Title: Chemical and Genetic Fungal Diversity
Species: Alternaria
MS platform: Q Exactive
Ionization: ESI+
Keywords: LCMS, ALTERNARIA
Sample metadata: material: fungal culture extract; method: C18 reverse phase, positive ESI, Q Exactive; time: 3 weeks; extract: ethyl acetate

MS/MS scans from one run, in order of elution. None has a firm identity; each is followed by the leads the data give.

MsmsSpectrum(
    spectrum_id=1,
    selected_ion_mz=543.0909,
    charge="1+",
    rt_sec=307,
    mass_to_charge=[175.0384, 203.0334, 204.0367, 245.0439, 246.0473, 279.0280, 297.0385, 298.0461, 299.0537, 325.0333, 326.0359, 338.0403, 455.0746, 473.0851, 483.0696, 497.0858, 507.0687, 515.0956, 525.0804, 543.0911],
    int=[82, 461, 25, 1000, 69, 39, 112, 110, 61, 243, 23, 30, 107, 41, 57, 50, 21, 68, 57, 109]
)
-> Ion C29H19O11+, likely [M+H]+ of C29H18O11; structure open. (p = 0.89).
Annotated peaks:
- 175.0384 C10H7O3+
- 203.0334 C11H7O4+
- 245.0439 C13H9O5+
- 297.0385 C16H9O6+
- 298.0461 C16H10O6+•
- 299.0537 C16H11O6+
- 325.0333 C17H9O7+
- 455.0746 C26H15O8+ loss of C3H4O3
- 473.0851 C26H17O9+ loss of C3H2O2
- 483.0696 C27H15O9+ loss of C2H4O2
- 497.0858 C28H17O9+ loss of CH2O2
- 515.0956 C28H19O10+ loss of CO
- 525.0804 C29H17O10+ loss of H2O
- 543.0911 C29H19O11+ (precursor)

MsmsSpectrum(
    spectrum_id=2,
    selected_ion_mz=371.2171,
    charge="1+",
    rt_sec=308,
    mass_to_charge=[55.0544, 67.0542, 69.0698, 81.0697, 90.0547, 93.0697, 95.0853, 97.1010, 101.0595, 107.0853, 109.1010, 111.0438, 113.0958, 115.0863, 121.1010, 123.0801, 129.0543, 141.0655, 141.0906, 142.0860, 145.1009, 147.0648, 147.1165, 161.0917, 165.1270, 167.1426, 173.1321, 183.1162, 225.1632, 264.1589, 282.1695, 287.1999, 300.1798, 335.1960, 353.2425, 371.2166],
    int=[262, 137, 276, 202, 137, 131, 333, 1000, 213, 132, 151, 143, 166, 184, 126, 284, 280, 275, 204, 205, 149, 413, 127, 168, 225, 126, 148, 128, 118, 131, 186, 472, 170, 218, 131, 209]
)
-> Best ion formula, uncertain: C21H32NaO4+. This ion alone may not settle the call. (p = 0.60).
Annotated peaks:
- 55.0544 C4H7+
- 67.0542 C5H7+
- 69.0698 C5H9+
- 81.0697 C6H9+
- 93.0697 C7H9+
- 95.0853 C7H11+
- 97.1010 C7H13+
- 101.0595 C5H9O2+
- 107.0853 C8H11+
- 109.1010 C8H13+
- 111.0438 C6H7O2+
- 113.0958 C7H13O+
- 121.1010 C9H13+
- 123.0801 C8H11O+
- 129.0543 C6H9O3+
- 141.0906 C8H13O2+
- 145.1009 C11H13+
- 147.0648 C6H11O4+
- 147.1165 C11H15+
- 165.1270 C11H17O+
- 167.1426 C11H19O+
- 173.1321 C13H17+
- 183.1162 C14H15+
- 225.1632 C17H21+
- 287.1999 C19H27O2+ loss of C2H5NaO2
- 371.2166 C21H32NaO4+ (precursor)

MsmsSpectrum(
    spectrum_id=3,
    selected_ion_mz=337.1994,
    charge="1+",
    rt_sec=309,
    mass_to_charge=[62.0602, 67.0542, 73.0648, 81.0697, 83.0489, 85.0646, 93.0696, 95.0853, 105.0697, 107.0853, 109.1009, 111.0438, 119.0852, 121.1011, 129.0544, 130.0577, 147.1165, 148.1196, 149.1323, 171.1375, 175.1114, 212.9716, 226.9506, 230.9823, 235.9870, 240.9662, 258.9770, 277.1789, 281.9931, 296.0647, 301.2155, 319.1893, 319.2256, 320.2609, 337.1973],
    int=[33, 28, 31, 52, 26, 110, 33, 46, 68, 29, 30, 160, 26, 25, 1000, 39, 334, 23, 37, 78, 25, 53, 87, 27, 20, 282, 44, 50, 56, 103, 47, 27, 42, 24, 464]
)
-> Best ion formula, uncertain: C19H29O5+. (p = 0.77).
Annotated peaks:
- 81.0697 C6H9+
- 85.0646 C5H9O+
- 95.0853 C7H11+
- 105.0697 C8H9+
- 111.0438 C6H7O2+
- 129.0544 C6H9O3+
- 147.1165 C11H15+
- 171.1375 C10H19O2+
- 277.1789 C17H25O3+ loss of C2H4O2
- 337.1973 C19H29O5+ (precursor)
